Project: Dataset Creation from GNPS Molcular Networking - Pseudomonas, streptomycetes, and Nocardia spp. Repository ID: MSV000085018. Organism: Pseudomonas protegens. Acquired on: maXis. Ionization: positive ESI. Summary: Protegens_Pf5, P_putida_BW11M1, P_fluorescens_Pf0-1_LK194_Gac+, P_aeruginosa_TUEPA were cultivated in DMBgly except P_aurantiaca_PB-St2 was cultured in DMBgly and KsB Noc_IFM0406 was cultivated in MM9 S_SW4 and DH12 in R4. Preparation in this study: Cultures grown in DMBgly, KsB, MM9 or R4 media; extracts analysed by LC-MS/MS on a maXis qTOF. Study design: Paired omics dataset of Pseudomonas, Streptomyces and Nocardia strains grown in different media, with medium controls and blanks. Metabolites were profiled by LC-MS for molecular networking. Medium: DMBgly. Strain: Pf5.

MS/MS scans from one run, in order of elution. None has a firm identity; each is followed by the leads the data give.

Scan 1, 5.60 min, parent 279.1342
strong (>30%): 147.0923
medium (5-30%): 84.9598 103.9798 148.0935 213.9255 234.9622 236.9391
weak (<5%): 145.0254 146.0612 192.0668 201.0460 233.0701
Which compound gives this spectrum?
Losses from the precursor: C5H8O4 to 147.0923. By mass alone: 147.0923 C9H11N2+. Formula: undetermined. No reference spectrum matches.

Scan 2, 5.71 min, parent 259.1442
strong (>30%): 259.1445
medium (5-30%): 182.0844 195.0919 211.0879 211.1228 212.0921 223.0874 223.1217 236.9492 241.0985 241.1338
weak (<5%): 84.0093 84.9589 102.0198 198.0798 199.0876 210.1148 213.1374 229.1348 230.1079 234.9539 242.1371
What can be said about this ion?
Likely calcium adduct ion: CaC9H23N4O2+. Estimated probability 0.55.

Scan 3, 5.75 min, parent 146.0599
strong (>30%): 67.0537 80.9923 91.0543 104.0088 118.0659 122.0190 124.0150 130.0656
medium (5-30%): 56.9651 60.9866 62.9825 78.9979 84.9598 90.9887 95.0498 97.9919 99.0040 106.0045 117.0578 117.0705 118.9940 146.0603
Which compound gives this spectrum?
Tentative composition C9H8NO+. May be an in-source fragment. Much of the strong signal is not assigned to this ion.

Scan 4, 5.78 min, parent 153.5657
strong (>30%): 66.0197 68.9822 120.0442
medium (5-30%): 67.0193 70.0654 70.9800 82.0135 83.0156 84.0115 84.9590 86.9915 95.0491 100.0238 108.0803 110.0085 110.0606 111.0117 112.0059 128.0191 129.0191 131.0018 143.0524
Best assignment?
Formula: undetermined. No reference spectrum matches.

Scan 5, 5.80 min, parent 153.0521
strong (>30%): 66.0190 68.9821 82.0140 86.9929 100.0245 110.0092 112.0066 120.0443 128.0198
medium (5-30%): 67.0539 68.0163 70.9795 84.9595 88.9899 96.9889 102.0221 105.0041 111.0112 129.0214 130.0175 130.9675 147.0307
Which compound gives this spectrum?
Losses from the precursor: C4H8 to 96.9889. By mass alone: 67.0539 C5H7+. Formula: undetermined. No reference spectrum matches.

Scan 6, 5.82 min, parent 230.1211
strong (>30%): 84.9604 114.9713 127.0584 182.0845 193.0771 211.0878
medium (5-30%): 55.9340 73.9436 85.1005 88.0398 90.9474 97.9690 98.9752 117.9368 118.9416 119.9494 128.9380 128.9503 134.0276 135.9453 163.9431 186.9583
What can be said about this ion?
Tentative composition C11H20NO2S+. This scan alone may not settle the call. Much of the strong signal is not assigned to this ion.

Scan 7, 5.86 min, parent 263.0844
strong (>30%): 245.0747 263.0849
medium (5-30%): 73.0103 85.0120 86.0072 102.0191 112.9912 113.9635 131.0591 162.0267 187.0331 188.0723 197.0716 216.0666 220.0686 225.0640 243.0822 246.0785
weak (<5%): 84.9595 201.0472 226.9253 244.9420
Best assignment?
Likely formula C13H14N2O2S ([M+H]+, ion C13H15N2O2S+). Estimated probability 0.80.
Peak assignments: 263.0849 precursor | 245.0747 C13H13N2OS+ (loss of H2O) | 197.0716 C12H9N2O+ (loss of CH6OS) | 187.0331 C10H7N2S+ (loss of C3H8O2) | 73.0103 C3H5S+

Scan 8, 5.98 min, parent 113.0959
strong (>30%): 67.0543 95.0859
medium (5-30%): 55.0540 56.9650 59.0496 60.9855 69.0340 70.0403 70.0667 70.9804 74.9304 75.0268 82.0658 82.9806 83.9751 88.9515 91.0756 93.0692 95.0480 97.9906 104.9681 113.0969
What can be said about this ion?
Losses from the precursor: H2O to 95.0859, C2H6O to 67.0543. By mass alone: 95.0859 C7H11+, 82.0658 C5H8N+, 70.0403 C2H4N3+, 69.0340 C4H5O+, 67.0543 C5H7+, 59.0496 C3H7O+, 55.0540 C4H7+. Formula: undetermined. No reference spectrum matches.
